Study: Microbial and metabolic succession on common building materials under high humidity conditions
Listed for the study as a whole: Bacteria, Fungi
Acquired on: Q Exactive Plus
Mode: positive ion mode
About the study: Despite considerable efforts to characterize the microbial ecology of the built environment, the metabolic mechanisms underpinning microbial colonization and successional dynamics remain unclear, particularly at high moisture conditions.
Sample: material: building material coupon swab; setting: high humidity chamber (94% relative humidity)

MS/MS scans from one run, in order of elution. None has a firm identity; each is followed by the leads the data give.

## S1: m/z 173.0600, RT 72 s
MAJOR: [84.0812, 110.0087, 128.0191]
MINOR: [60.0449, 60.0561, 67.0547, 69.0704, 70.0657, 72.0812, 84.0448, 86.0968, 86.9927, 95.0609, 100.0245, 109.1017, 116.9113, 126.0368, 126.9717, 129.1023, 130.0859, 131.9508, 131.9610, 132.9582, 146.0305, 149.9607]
Low-mass fragments fit 84.0812 C5H10N+, 70.0657 C4H8N+. Commonly read as 84.0812 (lysine or pipecolate immonium), 70.0657 (proline immonium), though other structures fit. No confident formula. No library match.

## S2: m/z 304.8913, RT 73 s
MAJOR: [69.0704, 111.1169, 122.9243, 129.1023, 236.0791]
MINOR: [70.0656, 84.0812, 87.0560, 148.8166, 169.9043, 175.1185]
Likely inorganic or metal-containing ion. A better scan would help confirm this. Confidence 0.77.

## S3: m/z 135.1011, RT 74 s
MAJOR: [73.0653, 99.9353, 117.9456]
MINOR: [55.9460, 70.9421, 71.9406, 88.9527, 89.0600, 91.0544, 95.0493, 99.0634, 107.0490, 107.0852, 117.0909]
[M+H]+ of C6H14O3, probably 2-(2-Ethoxyethoxy)ethanol, CCOCCOCCO.

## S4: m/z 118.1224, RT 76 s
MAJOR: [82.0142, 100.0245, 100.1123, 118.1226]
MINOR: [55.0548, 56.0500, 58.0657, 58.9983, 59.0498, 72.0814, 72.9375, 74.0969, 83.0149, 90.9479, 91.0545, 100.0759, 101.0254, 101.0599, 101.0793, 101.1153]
Ion formula C6H16NO+; adduct and structure open.

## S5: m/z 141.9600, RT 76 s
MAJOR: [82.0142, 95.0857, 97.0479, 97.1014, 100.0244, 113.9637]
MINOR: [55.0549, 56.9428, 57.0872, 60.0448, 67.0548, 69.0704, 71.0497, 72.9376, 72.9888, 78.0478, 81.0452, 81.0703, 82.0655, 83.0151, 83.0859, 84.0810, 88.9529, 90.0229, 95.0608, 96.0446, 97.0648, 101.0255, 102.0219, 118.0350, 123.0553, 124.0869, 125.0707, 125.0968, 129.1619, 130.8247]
No confident formula. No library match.

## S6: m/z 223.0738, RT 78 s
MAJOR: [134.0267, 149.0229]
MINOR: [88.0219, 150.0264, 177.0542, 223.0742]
Ion formula C7H15N2O4S+; adduct and structure open. A better scan would help confirm this. Some main peaks are unassigned, so the spectrum may be mixed.

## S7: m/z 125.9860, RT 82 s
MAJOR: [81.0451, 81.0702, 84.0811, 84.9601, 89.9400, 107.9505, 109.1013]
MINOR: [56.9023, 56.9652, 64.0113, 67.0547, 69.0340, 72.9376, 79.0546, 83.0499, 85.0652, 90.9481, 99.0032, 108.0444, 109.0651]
Losses from the precursor: H2O + NH3 to 90.9481. No confident formula. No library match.

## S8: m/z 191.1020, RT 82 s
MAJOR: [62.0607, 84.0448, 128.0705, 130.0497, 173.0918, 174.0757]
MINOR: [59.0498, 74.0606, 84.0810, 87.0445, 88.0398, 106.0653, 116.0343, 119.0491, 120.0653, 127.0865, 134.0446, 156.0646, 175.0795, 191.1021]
Tentatively n5-(2-hydroxyethyl)-l-glutamine, NC(CCC(=O)NCCO)C(=O)O (C7H14N2O4, [M+H]+). Class: Carboxylic acids and derivatives. Confidence 0.63.
Possible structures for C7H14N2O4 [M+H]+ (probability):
n5-(2-hydroxyethyl)-l-glutamine, NC(CCC(=O)NCCO)C(=O)O (0.63)
2-amino-5-(2-aminoethoxy)-5-oxopentanoic acid, NCCOC(=O)CCC(N)C(=O)O (0.12)
none of these (0.25)
Fragment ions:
m/z 59.0498 C3H7O+ (loss of C4H8N2O3)
m/z 62.0607 C2H8NO+ (loss of C5H7NO3)
m/z 74.0606 C3H8NO+ (loss of C4H7NO3)
m/z 84.0448 C4H6NO+ (loss of C3H9NO3)
m/z 84.0810 C5H10N+ (loss of C2H5NO4)
m/z 88.0398 C3H6NO2+ (loss of C4H9NO2)
m/z 116.0343 C4H6NO3+ (loss of C3H9NO)
m/z 120.0653 C4H10NO3+ (loss of C3H5NO)
m/z 127.0865 C6H11N2O+ (loss of CH2O2 + H2O)
m/z 128.0705 C6H10NO2+ (loss of CH5NO2)
m/z 130.0497 C5H8NO3+ (loss of C2H7NO)
m/z 134.0446 C4H8NO4+ (loss of C3H7N)
m/z 173.0918 C7H13N2O3+ (loss of H2O)
m/z 174.0757 C7H12NO4+ (loss of NH3)
m/z 191.1021 precursor

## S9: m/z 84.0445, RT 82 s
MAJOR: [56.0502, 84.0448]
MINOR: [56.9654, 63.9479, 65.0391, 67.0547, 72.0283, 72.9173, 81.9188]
Ion formula C4H6NO+; adduct and structure open. A better scan would help confirm this. Confidence 0.98.
Fragment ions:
m/z 56.0502 C3H6N+ (loss of CO)
m/z 84.0448 precursor

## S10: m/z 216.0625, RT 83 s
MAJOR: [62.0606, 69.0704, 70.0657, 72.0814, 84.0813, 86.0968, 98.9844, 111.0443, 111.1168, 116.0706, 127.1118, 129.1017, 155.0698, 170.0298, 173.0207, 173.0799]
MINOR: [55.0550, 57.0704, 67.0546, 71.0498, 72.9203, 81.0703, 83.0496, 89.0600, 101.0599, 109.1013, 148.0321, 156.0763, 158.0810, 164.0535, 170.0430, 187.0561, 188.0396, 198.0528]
Ion formula probably C5H15NO6P+. Confidence 0.78.
Fragment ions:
m/z 55.0550 C4H7+ (loss of CH8NO6P)
m/z 57.0704 C4H9+ (loss of CH6NO6P)
m/z 62.0606 C2H8NO+ (loss of C3H7O5P)
m/z 67.0546 C5H7+ (loss of H8NO6P)
m/z 69.0704 C5H9+ (loss of H6NO6P)
m/z 70.0657 C4H8N+ (loss of CH7O6P)
m/z 71.0498 C4H7O+ (loss of CH8NO5P)
m/z 72.0814 C4H10N+ (loss of CH5O6P)
m/z 83.0496 C5H7O+ (loss of H8NO5P)
m/z 84.0813 C5H10N+ (loss of H5O6P)
m/z 86.0968 C5H12N+ (loss of H3O6P)
m/z 89.0600 C4H9O2+ (loss of CH6NO4P)
m/z 98.9844 H4O4P+ (loss of C5H11NO2)
m/z 101.0599 C5H9O2+ (loss of H6NO4P)
m/z 116.0706 C5H10NO2+ (loss of H5O4P)
m/z 173.0207 C3H10O6P+ (loss of C2H5N)
m/z 198.0528 C5H13NO5P+ (loss of H2O)

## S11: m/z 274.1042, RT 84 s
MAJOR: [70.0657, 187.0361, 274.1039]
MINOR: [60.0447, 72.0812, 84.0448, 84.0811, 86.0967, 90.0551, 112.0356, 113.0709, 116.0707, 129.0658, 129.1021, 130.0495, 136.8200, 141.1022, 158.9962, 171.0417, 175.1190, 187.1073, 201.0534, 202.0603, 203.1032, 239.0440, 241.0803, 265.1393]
Ion formula probably C13H17NNaO4+. Confidence 0.51.
Fragment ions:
m/z 70.0657 C4H8N+
m/z 72.0812 C4H10N+
m/z 84.0448 C4H6NO+ (loss of C9H11NaO3)
m/z 84.0811 C5H10N+ (loss of C8H7NaO4)
m/z 90.0551 C3H8NO2+ (loss of C10H9NaO2)
m/z 116.0707 C5H10NO2+ (loss of C8H7NaO2)
m/z 130.0495 C5H8NO3+ (loss of C8H9NaO)
m/z 171.0417 C9H8NaO2+ (loss of C4H9NO2)
m/z 187.0361 C9H8NaO3+ (loss of C4H9NO)
m/z 201.0534 C12H9O3+ (loss of CH8NNaO)
m/z 202.0603 C10H11NaO3+•
m/z 203.1032 C11H16NaO2+ (loss of C2HNO2)
m/z 274.1039 precursor

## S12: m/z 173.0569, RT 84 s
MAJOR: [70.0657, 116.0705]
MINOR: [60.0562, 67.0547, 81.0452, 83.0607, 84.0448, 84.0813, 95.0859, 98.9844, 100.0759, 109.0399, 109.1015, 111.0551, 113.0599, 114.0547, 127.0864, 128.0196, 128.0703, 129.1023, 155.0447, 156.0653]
Low-mass fragments fit 155.0447 C6H7N2O3+, 114.0547 C5H8NO2+, 111.0551 C5H7N2O+, 70.0657 C4H8N+, 67.0547 C5H7+. Commonly read as 70.0657 (proline immonium), though other structures fit. No confident formula. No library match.

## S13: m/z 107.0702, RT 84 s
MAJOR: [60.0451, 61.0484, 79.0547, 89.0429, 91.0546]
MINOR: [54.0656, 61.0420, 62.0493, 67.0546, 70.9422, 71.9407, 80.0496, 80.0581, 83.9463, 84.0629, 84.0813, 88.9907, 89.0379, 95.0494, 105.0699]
Ion formula C4H11O3+; adduct and structure open. A better scan would help confirm this. Some main peaks are unassigned, so the spectrum may be mixed.

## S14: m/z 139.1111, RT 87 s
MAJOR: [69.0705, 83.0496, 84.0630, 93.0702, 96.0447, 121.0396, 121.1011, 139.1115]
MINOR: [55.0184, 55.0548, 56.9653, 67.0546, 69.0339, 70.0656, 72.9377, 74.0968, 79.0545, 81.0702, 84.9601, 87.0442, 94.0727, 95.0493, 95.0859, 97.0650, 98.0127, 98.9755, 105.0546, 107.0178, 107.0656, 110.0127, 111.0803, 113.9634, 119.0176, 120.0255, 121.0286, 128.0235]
Losses from the precursor: H2O to 121.1011, C3H6 to 97.0650, C2H6O to 93.0702, C4H8 to 83.0496. Low-mass fragments fit 121.1011 C9H13+, 97.0650 C6H9O+, 95.0859 C7H11+, 95.0493 C6H7O+, 93.0702 C7H9+, 83.0496 C5H7O+, 81.0702 C6H9+, 79.0545 C6H7+, 70.0656 C4H8N+, 69.0705 C5H9+, 69.0339 C4H5O+. No confident formula. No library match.

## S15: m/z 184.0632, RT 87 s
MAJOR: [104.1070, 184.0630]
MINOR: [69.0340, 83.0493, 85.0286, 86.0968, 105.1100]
Ion formula probably C5H14NO4S+. Class: Organic sulfuric acids and derivatives. Confidence 0.83.
Fragment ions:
m/z 69.0340 C4H5O+ (loss of CH9NO3S)
m/z 83.0493 C5H7O+ (loss of H7NO3S)
m/z 86.0968 C5H12N+ (loss of H2O4S)
m/z 104.1070 C5H14NO+ (loss of SO3)
m/z 184.0630 precursor

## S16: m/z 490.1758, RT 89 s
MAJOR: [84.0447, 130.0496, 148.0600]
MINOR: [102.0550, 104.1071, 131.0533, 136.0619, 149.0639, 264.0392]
Likely magnesium adduct ion: MgC17H30N4O11+. Confidence 0.56.
